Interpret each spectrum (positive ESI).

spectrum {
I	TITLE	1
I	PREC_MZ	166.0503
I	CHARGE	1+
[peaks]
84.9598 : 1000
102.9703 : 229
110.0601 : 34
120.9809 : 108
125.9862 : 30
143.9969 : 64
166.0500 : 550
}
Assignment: Probably not a sample metabolite as such: calcium adduct ion, CaC2H12N3O3+. Retention 3.0 min.

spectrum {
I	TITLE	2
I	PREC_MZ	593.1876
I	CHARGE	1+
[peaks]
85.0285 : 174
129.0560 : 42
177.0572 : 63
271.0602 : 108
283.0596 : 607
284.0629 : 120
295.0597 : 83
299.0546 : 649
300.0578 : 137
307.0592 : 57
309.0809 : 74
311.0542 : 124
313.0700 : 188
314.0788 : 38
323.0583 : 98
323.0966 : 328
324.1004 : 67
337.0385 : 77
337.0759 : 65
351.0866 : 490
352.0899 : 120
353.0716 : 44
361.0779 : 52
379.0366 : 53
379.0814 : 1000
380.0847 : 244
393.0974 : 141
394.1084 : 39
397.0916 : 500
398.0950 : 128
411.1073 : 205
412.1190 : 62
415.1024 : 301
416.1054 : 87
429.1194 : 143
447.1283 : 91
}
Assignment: Likely formula C28H32O14 ([M+H]+, ion C28H33O14+). Retention 3.2 min.
Peak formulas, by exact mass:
- 85.0285 C4H5O2+
- 271.0602 C15H11O5+
- 283.0596 C16H11O5+
- 295.0597 C17H11O5+
- 299.0546 C16H11O6+
- 307.0592 C18H11O5+
- 309.0809 C11H17O10+
- 311.0542 C17H11O6+
- 313.0700 C17H13O6+
- 323.0966 C12H19O10+
- 337.0385 C11H13O12+
- 337.0759 C12H17O11+
- 351.0866 C20H15O6+
- 353.0716 C12H17O12+
- 361.0779 C14H17O11+
- 397.0916 C21H17O8+ (loss of C7H16O6)
- 411.1073 C22H19O8+ (loss of C6H14O6)
- 415.1024 C21H19O9+ (loss of C7H14O5)
- 429.1194 C22H21O9+ (loss of C6H12O5)
- 447.1283 C22H23O10+ (loss of C6H10O4)

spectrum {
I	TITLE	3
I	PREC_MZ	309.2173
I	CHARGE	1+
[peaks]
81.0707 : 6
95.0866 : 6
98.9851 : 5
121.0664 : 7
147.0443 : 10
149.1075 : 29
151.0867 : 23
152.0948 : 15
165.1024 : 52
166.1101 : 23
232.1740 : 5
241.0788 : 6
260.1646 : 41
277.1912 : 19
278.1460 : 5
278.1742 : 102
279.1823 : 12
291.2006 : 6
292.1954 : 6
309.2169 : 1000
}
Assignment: Best ion formula, uncertain: C17H29N2O3+. This scan alone may not settle the call. Retention 3.0 min.
Peak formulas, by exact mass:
- 81.0707 C6H9+
- 147.0443 C9H7O2+ (loss of C8H22N2O)
- 149.1075 C9H13N2+ (loss of C8H16O3)
- 151.0867 C8H11N2O+ (loss of C9H18O2)
- 152.0948 C8H12N2O+•
- 165.1024 C9H13N2O+ (loss of C8H16O2)
- 166.1101 C9H14N2O+•
- 260.1646 C16H22NO2+ (loss of CH7NO)
- 277.1912 C16H25N2O2+ (loss of CH4O)
- 278.1742 C16H24NO3+ (loss of CH5N)
- 279.1823 C16H25NO3+•
- 309.2169 C17H29N2O3+ (precursor)

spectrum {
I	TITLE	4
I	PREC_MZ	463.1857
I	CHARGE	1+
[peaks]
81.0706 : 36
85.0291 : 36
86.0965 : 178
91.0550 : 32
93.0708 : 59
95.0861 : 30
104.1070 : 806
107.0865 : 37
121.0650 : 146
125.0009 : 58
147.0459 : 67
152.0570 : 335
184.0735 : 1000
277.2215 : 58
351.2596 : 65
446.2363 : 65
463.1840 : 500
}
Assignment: Small ions: 121.0650 C8H9O+, 104.1070 C5H14NO+, 86.0965 C5H12N+. Possible markers: 104.1070 (choline). Retention 3.2 min.

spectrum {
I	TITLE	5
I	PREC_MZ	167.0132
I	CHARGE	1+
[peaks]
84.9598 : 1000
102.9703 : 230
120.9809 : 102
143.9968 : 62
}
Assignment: Likely inorganic or metal-containing ion. Retention 3.2 min.

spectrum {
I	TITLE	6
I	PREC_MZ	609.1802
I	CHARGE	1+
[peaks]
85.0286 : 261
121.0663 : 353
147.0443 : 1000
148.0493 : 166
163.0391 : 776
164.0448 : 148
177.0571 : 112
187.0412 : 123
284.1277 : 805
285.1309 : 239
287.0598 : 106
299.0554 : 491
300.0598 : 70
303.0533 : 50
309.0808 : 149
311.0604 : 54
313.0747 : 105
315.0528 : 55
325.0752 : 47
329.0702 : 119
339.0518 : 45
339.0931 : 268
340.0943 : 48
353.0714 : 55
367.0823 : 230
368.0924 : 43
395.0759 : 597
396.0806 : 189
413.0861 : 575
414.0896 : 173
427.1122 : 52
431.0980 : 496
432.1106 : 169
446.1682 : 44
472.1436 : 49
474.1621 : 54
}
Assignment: Likely formula C28H32O15 ([M+H]+, ion C28H33O15+). This scan alone may not settle the call. Retention 3.2 min.
Peak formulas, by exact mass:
- 85.0286 C4H5O2+
- 147.0443 C9H7O2+
- 163.0391 C9H7O3+
- 287.0598 C8H15O11+
- 299.0554 C16H11O6+
- 309.0808 C11H17O10+
- 311.0604 C10H15O11+
- 325.0752 C11H17O11+
- 329.0702 C10H17O12+
- 339.0518 C18H11O7+
- 339.0931 C12H19O11+
- 353.0714 C12H17O12+
- 367.0823 C20H15O7+
- 413.0861 C21H17O9+ (loss of C7H16O6)
- 431.0980 C21H19O10+ (loss of C7H14O5)

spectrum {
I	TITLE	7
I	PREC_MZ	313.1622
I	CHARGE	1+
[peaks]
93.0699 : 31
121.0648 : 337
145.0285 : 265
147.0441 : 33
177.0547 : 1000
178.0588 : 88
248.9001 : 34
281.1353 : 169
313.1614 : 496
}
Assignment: Best ion formula, uncertain: C14H26NaO6+. Retention 3.3 min.

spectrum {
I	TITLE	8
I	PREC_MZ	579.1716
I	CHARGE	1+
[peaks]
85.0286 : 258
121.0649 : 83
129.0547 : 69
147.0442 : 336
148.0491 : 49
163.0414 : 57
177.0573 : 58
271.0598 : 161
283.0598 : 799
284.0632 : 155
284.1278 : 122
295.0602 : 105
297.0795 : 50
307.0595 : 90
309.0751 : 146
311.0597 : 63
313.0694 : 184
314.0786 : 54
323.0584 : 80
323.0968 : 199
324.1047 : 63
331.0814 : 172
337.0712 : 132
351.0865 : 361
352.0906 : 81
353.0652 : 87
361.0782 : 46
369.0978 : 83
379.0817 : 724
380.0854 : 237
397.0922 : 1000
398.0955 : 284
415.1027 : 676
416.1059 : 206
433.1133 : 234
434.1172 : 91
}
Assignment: Tentatively isovitexin 2''-O-rhamnoside, CC1OC(OC2C(c3c(O)cc4oc(-c5ccc(O)cc5)cc(=O)c4c3O)OC(CO)C(O)C2O)C(O)C(O)C1O or a related isomer (C27H30O14, [M+H]+). Retention 3.0 min.
Peak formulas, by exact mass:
- 85.0286 C4H5O2+
- 121.0649 C8H9O+
- 129.0547 C6H9O3+
- 147.0442 C9H7O2+
- 271.0598 C15H11O5+
- 283.0598 C16H11O5+
- 295.0602 C17H11O5+
- 307.0595 C18H11O5+
- 309.0751 C18H13O5+
- 311.0597 C10H15O11+
- 313.0694 C17H13O6+
- 323.0968 C12H19O10+
- 331.0814 C17H15O7+
- 337.0712 C19H13O6+
- 351.0865 C20H15O6+
- 353.0652 C19H13O7+
- 361.0782 C14H17O11+
- 369.0978 C20H17O7+
- 397.0922 C21H17O8+ (loss of C6H14O6)
- 415.1027 C21H19O9+ (loss of C6H12O5)
- 433.1133 C21H21O10+ (loss of C6H10O4)

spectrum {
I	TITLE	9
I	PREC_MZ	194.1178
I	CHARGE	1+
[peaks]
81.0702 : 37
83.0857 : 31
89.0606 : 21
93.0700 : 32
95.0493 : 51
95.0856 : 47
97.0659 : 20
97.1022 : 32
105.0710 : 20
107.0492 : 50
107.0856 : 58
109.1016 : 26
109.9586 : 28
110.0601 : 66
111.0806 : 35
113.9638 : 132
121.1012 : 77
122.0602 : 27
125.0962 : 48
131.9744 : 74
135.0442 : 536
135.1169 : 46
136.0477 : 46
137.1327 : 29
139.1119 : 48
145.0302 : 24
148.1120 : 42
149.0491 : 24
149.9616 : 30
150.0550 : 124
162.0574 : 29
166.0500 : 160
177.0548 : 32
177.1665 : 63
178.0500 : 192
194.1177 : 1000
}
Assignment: Best ion formula, uncertain: C11H16NO2+. Retention 3.0 min.
Peak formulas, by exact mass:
- 81.0702 C6H9+ (loss of C5H7NO2)
- 83.0857 C6H11+ (loss of C5H5NO2)
- 93.0700 C7H9+ (loss of C4H7NO2)
- 95.0493 C6H7O+ (loss of C5H9NO)
- 95.0856 C7H11+ (loss of C4H5NO2)
- 107.0492 C7H7O+ (loss of C4H9NO)
- 107.0856 C8H11+ (loss of C3H5NO2)
- 109.1016 C8H13+ (loss of C3H3NO2)
- 110.0601 C6H8NO+ (loss of C5H8O)
- 111.0806 C7H11O+ (loss of C4H5NO)
- 122.0602 C7H8NO+ (loss of C4H8O)
- 125.0962 C8H13O+ (loss of C3H3NO)
- 135.0442 C8H7O2+ (loss of C3H9N)
- 135.1169 C10H15+ (loss of CHNO2)
- 139.1119 C9H15O+ (loss of C2HNO)
- 148.1120 C10H14N+ (loss of CH2O2)
- 150.0550 C8H8NO2+ (loss of C3H8)
- 194.1177 C11H16NO2+ (precursor)

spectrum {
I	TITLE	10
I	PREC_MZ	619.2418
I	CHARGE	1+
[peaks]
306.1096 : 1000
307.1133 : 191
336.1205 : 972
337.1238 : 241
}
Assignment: Best ion formula, uncertain: C35H36N2NaO7+. Retention 3.1 min.
Peak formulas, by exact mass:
- 306.1096 C17H17NNaO3+
- 336.1205 C18H19NNaO4+

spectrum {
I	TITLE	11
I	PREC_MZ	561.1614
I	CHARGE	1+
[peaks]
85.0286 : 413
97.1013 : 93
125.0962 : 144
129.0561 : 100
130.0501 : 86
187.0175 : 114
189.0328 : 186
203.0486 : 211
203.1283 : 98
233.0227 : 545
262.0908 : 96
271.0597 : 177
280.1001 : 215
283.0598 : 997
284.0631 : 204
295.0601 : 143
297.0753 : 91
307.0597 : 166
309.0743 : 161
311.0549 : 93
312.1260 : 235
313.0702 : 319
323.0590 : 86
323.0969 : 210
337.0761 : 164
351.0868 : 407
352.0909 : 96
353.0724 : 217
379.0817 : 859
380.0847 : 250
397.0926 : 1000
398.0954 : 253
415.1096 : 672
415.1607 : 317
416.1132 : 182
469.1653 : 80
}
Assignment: [M+H]+ of C27H28O13; probably cassiaoccidentalin A, CC1OC(c2c(O)cc3oc(-c4ccc(O)cc4)cc(=O)c3c2O)C(OC2OC(C)C(O)C(O)C2O)C(=O)C1O or a near isomer. Likely class: Flavonoids. Retention 3.0 min.
Peak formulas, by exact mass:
- 85.0286 C4H5O2+
- 97.1013 C7H13+
- 125.0962 C8H13O+
- 203.1283 C10H19O4+
- 271.0597 C15H11O5+
- 283.0598 C16H11O5+
- 295.0601 C17H11O5+
- 297.0753 C17H13O5+
- 307.0597 C18H11O5+
- 309.0743 C18H13O5+
- 311.0549 C17H11O6+
- 313.0702 C17H13O6+
- 323.0969 C12H19O10+
- 337.0761 C12H17O11+
- 351.0868 C20H15O6+
- 353.0724 C12H17O12+
- 379.0817 C21H15O7+ (loss of C6H14O6)
- 397.0926 C21H17O8+ (loss of C6H12O5)

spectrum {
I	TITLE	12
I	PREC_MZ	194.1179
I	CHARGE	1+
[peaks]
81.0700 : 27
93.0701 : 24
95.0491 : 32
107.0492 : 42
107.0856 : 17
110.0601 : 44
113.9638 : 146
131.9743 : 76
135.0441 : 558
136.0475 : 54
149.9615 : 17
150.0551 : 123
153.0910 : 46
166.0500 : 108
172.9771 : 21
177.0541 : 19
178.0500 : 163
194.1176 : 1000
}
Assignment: Likely formula C11H15NO2 ([M+H]+, ion C11H16NO2+). Retention 3.3 min.
Peak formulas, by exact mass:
- 81.0700 C6H9+ (loss of C5H7NO2)
- 93.0701 C7H9+ (loss of C4H7NO2)
- 95.0491 C6H7O+ (loss of C5H9NO)
- 107.0492 C7H7O+ (loss of C4H9NO)
- 110.0601 C6H8NO+ (loss of C5H8O)
- 135.0441 C8H7O2+ (loss of C3H9N)
- 150.0551 C8H8NO2+ (loss of C3H8)
- 153.0910 C9H13O2+ (loss of C2H3N)
- 194.1176 C11H16NO2+ (precursor)

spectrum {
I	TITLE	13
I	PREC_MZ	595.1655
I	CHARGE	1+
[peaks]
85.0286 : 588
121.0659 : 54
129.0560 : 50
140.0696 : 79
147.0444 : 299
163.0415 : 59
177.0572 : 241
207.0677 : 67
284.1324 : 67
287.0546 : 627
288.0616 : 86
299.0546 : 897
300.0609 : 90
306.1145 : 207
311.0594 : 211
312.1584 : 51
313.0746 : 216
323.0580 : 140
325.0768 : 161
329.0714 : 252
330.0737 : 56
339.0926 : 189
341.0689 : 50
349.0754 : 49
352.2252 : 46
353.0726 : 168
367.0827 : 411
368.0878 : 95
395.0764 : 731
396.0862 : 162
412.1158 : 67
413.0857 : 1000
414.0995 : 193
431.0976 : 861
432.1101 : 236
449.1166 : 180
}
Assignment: The ion is C27H31O15+. This scan alone may not settle the call. Retention 2.9 min.
Peak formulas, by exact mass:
- 85.0286 C4H5O2+
- 147.0444 C9H7O2+
- 287.0546 C15H11O6+
- 299.0546 C16H11O6+
- 311.0594 C10H15O11+
- 325.0768 C11H17O11+
- 329.0714 C10H17O12+
- 339.0926 C12H19O11+
- 349.0754 C13H17O11+
- 353.0726 C12H17O12+
- 367.0827 C20H15O7+
- 396.0862 C21H16O8+•
- 413.0857 C21H17O9+ (loss of C6H14O6)
- 414.0995 C14H22O14+•
- 431.0976 C21H19O10+ (loss of C6H12O5)

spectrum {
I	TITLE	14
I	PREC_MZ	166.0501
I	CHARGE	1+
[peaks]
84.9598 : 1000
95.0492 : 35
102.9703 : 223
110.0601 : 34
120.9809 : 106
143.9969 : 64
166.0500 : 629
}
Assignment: Probably not a sample metabolite as such: calcium adduct ion, CaC2H12N3O3+. Retention 2.9 min.

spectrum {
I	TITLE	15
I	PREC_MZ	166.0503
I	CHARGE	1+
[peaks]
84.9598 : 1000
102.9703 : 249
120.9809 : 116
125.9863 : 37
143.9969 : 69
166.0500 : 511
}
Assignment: Probably not a sample metabolite as such: calcium adduct ion, CaC2H12N3O3+. Retention 3.3 min.

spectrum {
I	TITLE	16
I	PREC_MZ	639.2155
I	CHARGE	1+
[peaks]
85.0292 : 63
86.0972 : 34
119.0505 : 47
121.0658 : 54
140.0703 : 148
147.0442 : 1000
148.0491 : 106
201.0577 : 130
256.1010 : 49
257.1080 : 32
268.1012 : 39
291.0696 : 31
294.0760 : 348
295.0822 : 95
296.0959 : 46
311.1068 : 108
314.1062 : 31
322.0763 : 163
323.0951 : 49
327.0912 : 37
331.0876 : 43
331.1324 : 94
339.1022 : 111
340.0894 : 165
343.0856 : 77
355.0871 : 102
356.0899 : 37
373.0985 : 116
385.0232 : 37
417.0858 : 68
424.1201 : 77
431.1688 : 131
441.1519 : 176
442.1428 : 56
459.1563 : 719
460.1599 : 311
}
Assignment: Candidate ion formulas, none certain: C27H35N4O14+ (score 0.09, explains 96%). Small ions: 85.0292 C4H5O2+. Retention 3.0 min.

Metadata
Source: Zea mays with Bacillus subtilis
MS platform: Q-Exactive
Study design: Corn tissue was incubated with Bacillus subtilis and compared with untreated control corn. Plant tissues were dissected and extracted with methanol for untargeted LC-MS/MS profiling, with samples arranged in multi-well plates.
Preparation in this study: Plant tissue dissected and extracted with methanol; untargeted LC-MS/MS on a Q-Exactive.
Extract: methanol
Treatment: Bacillus subtilis inoculation
Material: corn plant tissue
Dataset: Corn-Bacillus Interaction V
MassIVE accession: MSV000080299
